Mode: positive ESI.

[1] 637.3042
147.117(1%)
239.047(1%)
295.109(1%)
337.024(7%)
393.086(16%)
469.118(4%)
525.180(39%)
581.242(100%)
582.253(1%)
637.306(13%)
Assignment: Tentative composition C33H51O8P2+. Another ion of the same compound would help confirm this. Retention time: 473 s.
Peaks: 337.024 C11H15O8P2+; 393.086 C15H23O8P2+; 469.118 C21H27O8P2+; 525.180 C25H35O8P2+; 581.242 C29H43O8P2+ loss of C4H8; 637.306 C33H51O8P2+ (precursor)

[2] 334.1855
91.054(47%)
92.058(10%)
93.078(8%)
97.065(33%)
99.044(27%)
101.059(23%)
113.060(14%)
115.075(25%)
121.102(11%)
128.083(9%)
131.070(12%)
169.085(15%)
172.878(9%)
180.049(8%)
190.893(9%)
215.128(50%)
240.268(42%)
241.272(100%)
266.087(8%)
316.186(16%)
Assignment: C15H28NO7+; most likely C15H24O7 as [M+NH4]+. No structure assigned. This scan alone may not settle the call. Retention time: 449 s.
Peaks: 91.054 C7H7+; 97.065 C6H9O+; 99.044 C5H7O2+; 101.059 C5H9O2+; 113.060 C6H9O2+; 115.075 C6H11O2+; 131.070 C6H11O3+; 169.085 C9H13O3+; 215.128 C11H19O4+

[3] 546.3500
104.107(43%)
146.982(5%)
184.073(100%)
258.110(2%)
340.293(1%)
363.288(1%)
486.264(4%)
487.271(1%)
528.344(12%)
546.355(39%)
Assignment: Small ions: 104.107 C5H14NO+. Commonly read as 104.107 (choline), though other structures fit. Tentative formulas, best first: C26H54NNaO7P+, score 0.40. Retention time: 446 s.

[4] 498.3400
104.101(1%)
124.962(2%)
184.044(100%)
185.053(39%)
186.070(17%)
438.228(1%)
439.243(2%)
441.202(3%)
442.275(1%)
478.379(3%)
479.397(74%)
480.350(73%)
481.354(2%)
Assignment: Tentative composition C27H48NO7+. This scan alone may not settle the call. Some main peaks are unassigned, so the spectrum may be mixed. Retention time: 438 s.

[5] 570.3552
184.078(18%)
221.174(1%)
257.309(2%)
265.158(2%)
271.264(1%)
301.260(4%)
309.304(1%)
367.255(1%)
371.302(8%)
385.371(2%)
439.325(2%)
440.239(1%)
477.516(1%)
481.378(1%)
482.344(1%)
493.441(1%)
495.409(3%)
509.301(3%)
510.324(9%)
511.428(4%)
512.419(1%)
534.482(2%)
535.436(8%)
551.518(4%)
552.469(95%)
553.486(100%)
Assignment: Composition C30H53NO7P+; not identified further. This scan alone may not settle the call. Some main peaks are unassigned, so the spectrum may be mixed. Retention time: 443 s.

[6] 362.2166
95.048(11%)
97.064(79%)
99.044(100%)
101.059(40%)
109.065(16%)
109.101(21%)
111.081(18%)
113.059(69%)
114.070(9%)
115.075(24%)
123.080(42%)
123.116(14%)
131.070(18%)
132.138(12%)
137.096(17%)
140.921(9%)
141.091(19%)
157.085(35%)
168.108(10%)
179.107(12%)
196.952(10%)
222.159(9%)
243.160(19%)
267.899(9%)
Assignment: C17H32NO7+; most likely C17H28O7 as [M+NH4]+. No structure assigned. Retention time: 461 s.
Peaks: 95.048 C6H7O+; 97.064 C6H9O+; 99.044 C5H7O2+; 101.059 C5H9O2+; 109.065 C7H9O+; 109.101 C8H13+; 111.081 C7H11O+; 113.059 C6H9O2+; 115.075 C6H11O2+; 123.080 C8H11O+; 123.116 C9H15+; 131.070 C6H11O3+; 137.096 C9H13O+; 141.091 C8H13O2+; 157.085 C8H13O3+

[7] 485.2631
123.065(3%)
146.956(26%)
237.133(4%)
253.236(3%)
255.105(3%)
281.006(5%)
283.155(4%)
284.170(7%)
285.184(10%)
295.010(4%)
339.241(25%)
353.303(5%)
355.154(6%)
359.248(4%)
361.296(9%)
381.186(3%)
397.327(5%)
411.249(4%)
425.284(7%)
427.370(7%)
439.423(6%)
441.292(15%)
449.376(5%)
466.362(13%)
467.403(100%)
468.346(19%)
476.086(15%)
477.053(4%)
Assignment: Composition C23H43NaO7P+; not identified further. This scan alone may not settle the call. Retention time: 473 s.

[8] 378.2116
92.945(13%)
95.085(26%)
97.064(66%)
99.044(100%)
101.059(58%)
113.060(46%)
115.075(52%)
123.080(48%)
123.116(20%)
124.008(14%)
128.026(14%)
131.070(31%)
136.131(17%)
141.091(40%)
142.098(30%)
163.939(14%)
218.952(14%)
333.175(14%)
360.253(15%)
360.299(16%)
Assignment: Tentative composition C17H32NO8+. The call may need more than this one scan. Retention time: 460 s.
Peaks: 95.085 C7H11+; 97.064 C6H9O+; 99.044 C5H7O2+; 101.059 C5H9O2+; 113.060 C6H9O2+; 115.075 C6H11O2+; 123.080 C8H11O+; 123.116 C9H15+; 131.070 C6H11O3+; 141.091 C8H13O2+

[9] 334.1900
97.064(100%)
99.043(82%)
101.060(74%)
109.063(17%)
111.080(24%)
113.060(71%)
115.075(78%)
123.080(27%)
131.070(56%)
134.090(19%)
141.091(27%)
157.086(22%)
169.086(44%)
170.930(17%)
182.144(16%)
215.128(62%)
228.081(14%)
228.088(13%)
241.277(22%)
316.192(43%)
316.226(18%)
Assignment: Small ions: 157.086 C8H13O3+, 141.091 C8H13O2+, 131.070 C6H11O3+, 123.080 C8H11O+, 115.075 C6H11O2+, 113.060 C6H9O2+, 101.060 C5H9O2+. Retention time: 460 s.

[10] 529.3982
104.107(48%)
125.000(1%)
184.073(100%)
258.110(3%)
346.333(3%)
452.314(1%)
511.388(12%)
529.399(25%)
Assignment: Neutral losses: H2O to 511.388. Tentative formulas, best first: C32H53N2O4+, score 0.82; C25H58N2O7P+, score 0.15. Top candidate: [M+H]+ of C32H52N2O4. If C32H53N2O4+: assigned ions: 511.388 C32H51N2O3+, 104.107 C5H14NO+. Retention time: 474 s.

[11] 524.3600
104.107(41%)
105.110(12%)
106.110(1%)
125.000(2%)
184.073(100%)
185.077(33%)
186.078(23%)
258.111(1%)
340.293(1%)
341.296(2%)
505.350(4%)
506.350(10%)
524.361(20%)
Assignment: Composition C26H53NO7P+; not identified further. Class: Glycerophospholipids. The selected precursor is its M+2 isotope peak. Retention time: 468 s.

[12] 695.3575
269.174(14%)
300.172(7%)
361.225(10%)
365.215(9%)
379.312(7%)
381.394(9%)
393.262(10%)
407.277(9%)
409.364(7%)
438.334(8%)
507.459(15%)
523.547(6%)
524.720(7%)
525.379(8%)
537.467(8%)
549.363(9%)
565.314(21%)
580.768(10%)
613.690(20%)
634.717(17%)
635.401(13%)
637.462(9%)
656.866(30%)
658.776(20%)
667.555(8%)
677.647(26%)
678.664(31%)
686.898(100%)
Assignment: Tentative composition C35H57N2O8P2+. Another ion of the same compound would help confirm this. Some main peaks are unassigned, so the spectrum may be mixed. Retention time: 476 s.

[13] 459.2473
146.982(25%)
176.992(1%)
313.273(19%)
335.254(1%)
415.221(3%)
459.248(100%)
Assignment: Tentatively C=COP(=O)(O)OCC(O)COC(=O)CCCCCCCCCCCCCCC or a related isomer (C21H41O7P, [M+Na]+). Class: Glycerophospholipids. Retention time: 455 s.
Peaks: 146.982 C2H5NaO4P+; 313.273 C19H37O3+; 415.221 C19H37NaO6P+ loss of C2H4O; 459.248 C21H41NaO7P+ (precursor)
Structure candidates for C21H41O7P [M+Na]+, most likely first: C=COP(=O)(O)OCC(O)COC(=O)CCCCCCCCCCCCCCC (0.25); CCCCCCCCCCCCCCCC(=O)OCC(O)COP1(=O)OCCO1 (in silico) (0.10); none of these (0.65)

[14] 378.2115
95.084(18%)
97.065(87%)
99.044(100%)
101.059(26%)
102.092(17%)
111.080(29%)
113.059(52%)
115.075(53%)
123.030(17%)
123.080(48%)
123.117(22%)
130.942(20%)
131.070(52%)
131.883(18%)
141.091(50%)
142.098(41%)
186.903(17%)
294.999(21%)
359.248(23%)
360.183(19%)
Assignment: Tentative composition C17H32NO8+. The call may need more than this one scan. Retention time: 446 s.
Peaks: 97.065 C6H9O+; 99.044 C5H7O2+; 101.059 C5H9O2+; 111.080 C7H11O+; 113.059 C6H9O2+; 115.075 C6H11O2+; 123.080 C8H11O+; 123.117 C9H15+; 131.070 C6H11O3+; 141.091 C8H13O2+

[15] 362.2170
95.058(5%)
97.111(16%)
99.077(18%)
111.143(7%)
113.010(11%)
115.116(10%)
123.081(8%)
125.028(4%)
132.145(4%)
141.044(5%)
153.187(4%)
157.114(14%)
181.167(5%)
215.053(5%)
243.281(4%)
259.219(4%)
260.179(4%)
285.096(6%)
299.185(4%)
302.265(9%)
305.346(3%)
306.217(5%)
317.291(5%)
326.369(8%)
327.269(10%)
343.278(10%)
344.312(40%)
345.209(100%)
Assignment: Composition C17H32NO7+; not identified further. This scan alone may not settle the call. Some main peaks are unassigned, so the spectrum may be mixed. Retention time: 442 s.

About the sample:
Sample origin: Homo sapiens
MS platform: LTQ Velos ETD
This injection: method: LC-MS/MS lipidomics positive mode; material: blood plasma; clinical group: reference population, no known metabolic disease
Study: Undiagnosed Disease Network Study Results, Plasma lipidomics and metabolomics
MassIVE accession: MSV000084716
